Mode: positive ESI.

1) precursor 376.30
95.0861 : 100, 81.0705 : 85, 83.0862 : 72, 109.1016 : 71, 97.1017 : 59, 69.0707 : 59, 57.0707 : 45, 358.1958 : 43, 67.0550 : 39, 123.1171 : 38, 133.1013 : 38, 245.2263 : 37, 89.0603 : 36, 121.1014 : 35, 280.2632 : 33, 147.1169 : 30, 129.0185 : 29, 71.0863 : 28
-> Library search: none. Formula: undetermined. Low-mass fragments fit 147.1169 C11H15+, 123.1171 C9H15+, 121.1014 C9H13+, 109.1016 C8H13+, 97.1017 C7H13+, 95.0861 C7H11+, 89.0603 C4H9O2+, 83.0862 C6H11+, 81.0705 C6H9+, 71.0863 C5H11+, 69.0707 C5H9+, 67.0550 C5H7+. Commonly read as 89.0603 (polyethylene glycol unit), though other structures fit. Eluted at 34.8 min.

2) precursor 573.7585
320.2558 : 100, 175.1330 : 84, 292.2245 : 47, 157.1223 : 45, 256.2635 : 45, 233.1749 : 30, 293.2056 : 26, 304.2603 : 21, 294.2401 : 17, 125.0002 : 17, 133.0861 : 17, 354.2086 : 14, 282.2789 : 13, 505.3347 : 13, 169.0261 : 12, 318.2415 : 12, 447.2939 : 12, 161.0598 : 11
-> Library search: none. Formula: undetermined. Eluted at 34.9 min.

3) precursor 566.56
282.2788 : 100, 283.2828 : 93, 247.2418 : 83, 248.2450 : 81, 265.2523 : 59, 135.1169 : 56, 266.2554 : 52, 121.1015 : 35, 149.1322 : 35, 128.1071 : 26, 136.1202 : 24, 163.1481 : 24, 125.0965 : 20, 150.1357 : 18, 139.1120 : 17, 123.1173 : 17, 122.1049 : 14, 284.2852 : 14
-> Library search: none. Formula: undetermined. Low-mass fragments fit 139.1120 C9H15O+, 135.1169 C10H15+, 128.1071 C7H14NO+, 125.0965 C8H13O+, 123.1173 C9H15+, 121.1015 C9H13+. Eluted at 34.9 min.

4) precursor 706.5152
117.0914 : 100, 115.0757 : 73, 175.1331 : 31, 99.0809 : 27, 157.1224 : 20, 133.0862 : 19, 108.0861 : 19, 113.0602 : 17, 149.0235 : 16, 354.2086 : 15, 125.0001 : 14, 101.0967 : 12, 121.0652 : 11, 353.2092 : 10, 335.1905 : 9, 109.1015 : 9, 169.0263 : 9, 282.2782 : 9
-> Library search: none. Formula: undetermined. Low-mass fragments fit 121.0652 C8H9O+, 117.0914 C6H13O2+, 115.0757 C6H11O2+, 113.0602 C6H9O2+, 109.1015 C8H13+, 101.0967 C6H13O+, 99.0809 C6H11O+. Eluted at 34.9 min.

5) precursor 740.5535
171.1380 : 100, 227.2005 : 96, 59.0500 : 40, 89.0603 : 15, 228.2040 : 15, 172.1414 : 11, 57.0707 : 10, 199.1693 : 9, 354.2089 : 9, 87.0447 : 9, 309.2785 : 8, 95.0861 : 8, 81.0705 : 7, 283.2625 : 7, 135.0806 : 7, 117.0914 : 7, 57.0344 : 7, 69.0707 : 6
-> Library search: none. Formula: undetermined. Low-mass fragments fit 117.0914 C6H13O2+, 95.0861 C7H11+, 89.0603 C4H9O2+, 87.0447 C4H7O2+, 81.0705 C6H9+, 69.0707 C5H9+, 59.0500 C3H7O+. Commonly read as 89.0603 (polyethylene glycol unit), though other structures fit. Eluted at 34.9 min.

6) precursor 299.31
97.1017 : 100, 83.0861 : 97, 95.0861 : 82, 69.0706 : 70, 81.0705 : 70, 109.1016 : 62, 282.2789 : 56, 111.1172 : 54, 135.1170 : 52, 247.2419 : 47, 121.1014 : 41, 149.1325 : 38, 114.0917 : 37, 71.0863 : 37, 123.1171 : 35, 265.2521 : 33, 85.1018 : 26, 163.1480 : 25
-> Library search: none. Formula: undetermined. Low-mass fragments fit 97.1017 C7H13+, 95.0861 C7H11+, 85.1018 C6H13+, 83.0861 C6H11+, 81.0705 C6H9+, 71.0863 C5H11+, 69.0706 C5H9+. Eluted at 34.9 min.

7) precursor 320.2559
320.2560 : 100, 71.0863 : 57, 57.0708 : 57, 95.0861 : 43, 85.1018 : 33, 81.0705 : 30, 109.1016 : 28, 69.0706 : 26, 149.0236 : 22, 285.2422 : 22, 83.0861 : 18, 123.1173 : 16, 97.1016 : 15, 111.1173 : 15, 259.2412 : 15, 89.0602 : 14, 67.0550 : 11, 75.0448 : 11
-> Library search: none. Formula: undetermined. Low-mass fragments fit 123.1173 C9H15+, 111.1173 C8H15+, 109.1016 C8H13+, 97.1016 C7H13+, 95.0861 C7H11+, 89.0602 C4H9O2+, 85.1018 C6H13+, 83.0861 C6H11+, 81.0705 C6H9+, 75.0448 C3H7O2+, 71.0863 C5H11+, 69.0706 C5H9+, 67.0550 C5H7+. Commonly read as 89.0602 (polyethylene glycol unit), though other structures fit. Eluted at 34.9 min.

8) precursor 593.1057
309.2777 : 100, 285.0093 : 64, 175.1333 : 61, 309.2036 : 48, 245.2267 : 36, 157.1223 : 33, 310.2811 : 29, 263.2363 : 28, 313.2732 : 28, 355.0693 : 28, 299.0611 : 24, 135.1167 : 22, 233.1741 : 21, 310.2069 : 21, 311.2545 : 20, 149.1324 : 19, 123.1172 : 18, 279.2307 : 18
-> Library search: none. Formula: undetermined. Low-mass fragments fit 123.1172 C9H15+. Eluted at 34.9 min.

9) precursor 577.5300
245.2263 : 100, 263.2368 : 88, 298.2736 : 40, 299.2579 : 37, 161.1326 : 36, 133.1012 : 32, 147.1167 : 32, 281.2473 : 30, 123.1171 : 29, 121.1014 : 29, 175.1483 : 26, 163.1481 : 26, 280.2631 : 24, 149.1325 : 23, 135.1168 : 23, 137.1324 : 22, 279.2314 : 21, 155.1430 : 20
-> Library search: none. Formula: undetermined. Low-mass fragments fit 161.1326 C12H17+, 135.1168 C10H15+, 123.1171 C9H15+, 121.1014 C9H13+. Eluted at 34.9 min.

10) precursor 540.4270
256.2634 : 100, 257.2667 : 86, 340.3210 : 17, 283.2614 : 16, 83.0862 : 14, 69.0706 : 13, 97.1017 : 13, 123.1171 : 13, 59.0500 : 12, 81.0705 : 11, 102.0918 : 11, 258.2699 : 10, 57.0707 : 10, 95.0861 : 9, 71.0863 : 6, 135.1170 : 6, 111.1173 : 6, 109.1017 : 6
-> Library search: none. Formula: undetermined. Low-mass fragments fit 135.1170 C10H15+, 123.1171 C9H15+, 111.1173 C8H15+, 109.1017 C8H13+, 102.0918 C5H12NO+, 97.1017 C7H13+, 95.0861 C7H11+, 83.0862 C6H11+, 81.0705 C6H9+, 71.0863 C5H11+, 69.0706 C5H9+, 57.0707 C4H9+. Eluted at 34.9 min.

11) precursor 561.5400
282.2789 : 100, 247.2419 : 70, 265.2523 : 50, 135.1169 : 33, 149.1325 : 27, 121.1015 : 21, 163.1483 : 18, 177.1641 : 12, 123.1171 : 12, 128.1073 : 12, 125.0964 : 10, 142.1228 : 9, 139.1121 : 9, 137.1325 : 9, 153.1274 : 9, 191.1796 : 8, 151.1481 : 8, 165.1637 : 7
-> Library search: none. Formula: undetermined. Low-mass fragments fit 163.1483 C12H19+, 149.1325 C11H17+, 139.1121 C9H15O+, 137.1325 C10H17+, 135.1169 C10H15+, 128.1073 C7H14NO+, 125.0964 C8H13O+, 123.1171 C9H15+, 121.1015 C9H13+. Eluted at 34.9 min.

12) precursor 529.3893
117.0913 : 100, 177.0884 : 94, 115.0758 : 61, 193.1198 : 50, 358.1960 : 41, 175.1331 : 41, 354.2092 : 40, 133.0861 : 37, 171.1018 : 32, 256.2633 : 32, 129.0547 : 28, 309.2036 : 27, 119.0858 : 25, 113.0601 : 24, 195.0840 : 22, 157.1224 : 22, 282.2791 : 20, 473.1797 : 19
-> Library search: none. Formula: undetermined. Low-mass fragments fit 119.0858 C9H11+, 117.0913 C6H13O2+, 115.0758 C6H11O2+, 113.0601 C6H9O2+. Eluted at 34.9 min.

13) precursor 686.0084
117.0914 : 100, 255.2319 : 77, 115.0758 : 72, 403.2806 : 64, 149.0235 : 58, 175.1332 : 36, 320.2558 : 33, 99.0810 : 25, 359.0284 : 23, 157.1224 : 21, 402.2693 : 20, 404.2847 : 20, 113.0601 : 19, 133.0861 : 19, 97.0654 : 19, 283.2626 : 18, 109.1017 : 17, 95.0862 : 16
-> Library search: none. Formula: undetermined. Low-mass fragments fit 117.0914 C6H13O2+, 115.0758 C6H11O2+, 113.0601 C6H9O2+, 109.1017 C8H13+, 99.0810 C6H11O+, 97.0654 C6H9O+, 95.0862 C7H11+. Eluted at 34.9 min.

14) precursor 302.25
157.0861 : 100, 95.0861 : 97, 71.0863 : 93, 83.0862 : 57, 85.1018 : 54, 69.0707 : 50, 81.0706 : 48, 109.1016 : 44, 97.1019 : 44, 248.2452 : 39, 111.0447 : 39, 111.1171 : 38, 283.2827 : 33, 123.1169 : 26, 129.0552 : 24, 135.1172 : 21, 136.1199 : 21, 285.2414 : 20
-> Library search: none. Formula: undetermined. Low-mass fragments fit 135.1172 C10H15+, 111.1171 C8H15+, 109.1016 C8H13+, 97.1019 C7H13+, 95.0861 C7H11+, 85.1018 C6H13+, 83.0862 C6H11+, 81.0706 C6H9+, 71.0863 C5H11+, 69.0707 C5H9+. Eluted at 34.9 min.

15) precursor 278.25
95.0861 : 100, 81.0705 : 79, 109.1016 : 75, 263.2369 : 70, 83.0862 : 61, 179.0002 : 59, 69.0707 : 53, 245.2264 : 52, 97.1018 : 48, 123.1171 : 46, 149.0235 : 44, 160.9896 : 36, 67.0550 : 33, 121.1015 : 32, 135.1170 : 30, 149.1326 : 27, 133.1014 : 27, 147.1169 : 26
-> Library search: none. Formula: undetermined. Low-mass fragments fit 135.1170 C10H15+, 123.1171 C9H15+, 121.1015 C9H13+, 109.1016 C8H13+, 97.1018 C7H13+, 95.0861 C7H11+, 83.0862 C6H11+, 81.0705 C6H9+, 69.0707 C5H9+, 67.0550 C5H7+. Eluted at 34.9 min.

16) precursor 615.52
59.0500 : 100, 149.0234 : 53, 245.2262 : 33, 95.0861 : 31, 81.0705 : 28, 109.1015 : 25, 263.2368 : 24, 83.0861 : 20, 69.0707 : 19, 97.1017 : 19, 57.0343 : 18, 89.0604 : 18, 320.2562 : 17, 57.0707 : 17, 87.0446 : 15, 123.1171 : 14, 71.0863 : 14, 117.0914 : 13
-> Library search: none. Formula: undetermined. Low-mass fragments fit 123.1171 C9H15+, 117.0914 C6H13O2+, 109.1015 C8H13+, 97.1017 C7H13+, 95.0861 C7H11+, 89.0604 C4H9O2+, 87.0446 C4H7O2+, 83.0861 C6H11+, 81.0705 C6H9+, 71.0863 C5H11+, 69.0707 C5H9+, 59.0500 C3H7O+, 57.0707 C4H9+, 57.0343 C3H5O+. Commonly read as 89.0604 (polyethylene glycol unit), though other structures fit. Eluted at 34.9 min.

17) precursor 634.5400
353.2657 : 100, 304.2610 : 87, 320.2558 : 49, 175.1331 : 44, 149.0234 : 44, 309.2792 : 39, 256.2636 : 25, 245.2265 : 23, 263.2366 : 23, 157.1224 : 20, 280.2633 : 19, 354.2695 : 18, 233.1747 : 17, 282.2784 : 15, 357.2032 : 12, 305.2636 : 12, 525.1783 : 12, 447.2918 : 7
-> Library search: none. Formula: undetermined. Eluted at 34.9 min.

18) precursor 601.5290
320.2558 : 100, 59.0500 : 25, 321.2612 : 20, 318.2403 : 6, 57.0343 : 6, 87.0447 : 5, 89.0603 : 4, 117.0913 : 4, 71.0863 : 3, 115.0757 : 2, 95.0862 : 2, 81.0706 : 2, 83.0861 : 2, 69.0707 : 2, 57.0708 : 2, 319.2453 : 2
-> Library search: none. Formula: undetermined. Low-mass fragments fit 59.0500 C3H7O+, 57.0343 C3H5O+. Eluted at 34.9 min.

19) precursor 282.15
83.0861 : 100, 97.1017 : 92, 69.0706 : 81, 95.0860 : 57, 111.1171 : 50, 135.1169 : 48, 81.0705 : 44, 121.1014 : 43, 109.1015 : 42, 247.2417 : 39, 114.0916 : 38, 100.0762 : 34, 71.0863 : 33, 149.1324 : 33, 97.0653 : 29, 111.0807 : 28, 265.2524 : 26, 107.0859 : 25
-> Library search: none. Formula: undetermined. Low-mass fragments fit 135.1169 C10H15+, 121.1014 C9H13+, 114.0916 C6H12NO+, 111.1171 C8H15+, 111.0807 C7H11O+, 109.1015 C8H13+, 107.0859 C8H11+, 100.0762 C5H10NO+, 97.1017 C7H13+, 97.0653 C6H9O+, 95.0860 C7H11+, 83.0861 C6H11+, 81.0705 C6H9+, 71.0863 C5H11+, 69.0706 C5H9+. Eluted at 34.9 min.

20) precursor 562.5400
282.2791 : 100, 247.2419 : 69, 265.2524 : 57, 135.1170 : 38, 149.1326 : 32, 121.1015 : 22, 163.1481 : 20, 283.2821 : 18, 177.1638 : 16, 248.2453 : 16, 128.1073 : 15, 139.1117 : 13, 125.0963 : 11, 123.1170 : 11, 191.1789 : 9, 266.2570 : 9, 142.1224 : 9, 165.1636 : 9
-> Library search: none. Formula: undetermined. Low-mass fragments fit 149.1326 C11H17+, 135.1170 C10H15+, 128.1073 C7H14NO+, 125.0963 C8H13O+, 123.1170 C9H15+, 121.1015 C9H13+. Eluted at 35.0 min.

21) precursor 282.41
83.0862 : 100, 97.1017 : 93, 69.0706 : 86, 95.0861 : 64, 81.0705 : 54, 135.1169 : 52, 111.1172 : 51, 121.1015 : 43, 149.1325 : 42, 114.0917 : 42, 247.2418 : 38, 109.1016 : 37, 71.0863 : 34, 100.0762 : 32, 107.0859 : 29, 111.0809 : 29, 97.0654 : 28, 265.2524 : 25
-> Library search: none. Formula: undetermined. Low-mass fragments fit 81.0705 C6H9+, 71.0863 C5H11+, 69.0706 C5H9+. Eluted at 35.0 min.

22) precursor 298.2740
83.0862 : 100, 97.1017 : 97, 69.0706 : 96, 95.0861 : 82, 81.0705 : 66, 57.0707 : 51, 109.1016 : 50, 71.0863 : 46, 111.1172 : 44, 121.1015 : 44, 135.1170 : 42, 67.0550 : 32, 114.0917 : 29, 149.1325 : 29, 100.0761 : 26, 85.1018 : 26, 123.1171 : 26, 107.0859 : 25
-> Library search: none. Formula: undetermined. Low-mass fragments fit 123.1171 C9H15+, 114.0917 C6H12NO+, 111.1172 C8H15+, 109.1016 C8H13+, 100.0761 C5H10NO+, 97.1017 C7H13+, 95.0861 C7H11+, 85.1018 C6H13+, 83.0862 C6H11+, 81.0705 C6H9+, 71.0863 C5H11+, 69.0706 C5H9+, 67.0550 C5H7+. Eluted at 35.0 min.

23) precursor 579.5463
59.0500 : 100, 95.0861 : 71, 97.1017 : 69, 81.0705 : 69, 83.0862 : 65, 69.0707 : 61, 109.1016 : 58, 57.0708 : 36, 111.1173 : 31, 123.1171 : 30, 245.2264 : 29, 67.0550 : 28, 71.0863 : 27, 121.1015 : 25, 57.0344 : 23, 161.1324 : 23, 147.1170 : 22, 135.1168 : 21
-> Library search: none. Formula: undetermined. Low-mass fragments fit 147.1170 C11H15+, 123.1171 C9H15+, 121.1015 C9H13+, 111.1173 C8H15+, 109.1016 C8H13+, 97.1017 C7H13+, 95.0861 C7H11+, 83.0862 C6H11+, 81.0705 C6H9+, 71.0863 C5H11+, 69.0707 C5H9+, 67.0550 C5H7+, 59.0500 C3H7O+. Eluted at 35.0 min.

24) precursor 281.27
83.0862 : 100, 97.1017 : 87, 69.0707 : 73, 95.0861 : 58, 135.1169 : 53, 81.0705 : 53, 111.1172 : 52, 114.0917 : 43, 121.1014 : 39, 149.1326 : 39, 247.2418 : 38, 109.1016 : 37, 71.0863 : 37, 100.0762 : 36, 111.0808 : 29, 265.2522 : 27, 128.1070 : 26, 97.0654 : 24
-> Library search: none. Formula: undetermined. Low-mass fragments fit 81.0705 C6H9+, 71.0863 C5H11+, 69.0707 C5H9+. Eluted at 35.0 min.

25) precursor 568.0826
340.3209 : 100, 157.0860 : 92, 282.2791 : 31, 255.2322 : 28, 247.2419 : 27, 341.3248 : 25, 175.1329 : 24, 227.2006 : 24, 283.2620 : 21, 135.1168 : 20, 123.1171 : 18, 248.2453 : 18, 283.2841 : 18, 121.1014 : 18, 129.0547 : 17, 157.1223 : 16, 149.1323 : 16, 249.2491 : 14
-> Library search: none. Formula: undetermined. Low-mass fragments fit 123.1171 C9H15+, 121.1014 C9H13+. Eluted at 35.0 min.

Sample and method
Sample origin: Entotheonella (enriched from Theonella swinhoei)
Instrument: Q Exactive
Study: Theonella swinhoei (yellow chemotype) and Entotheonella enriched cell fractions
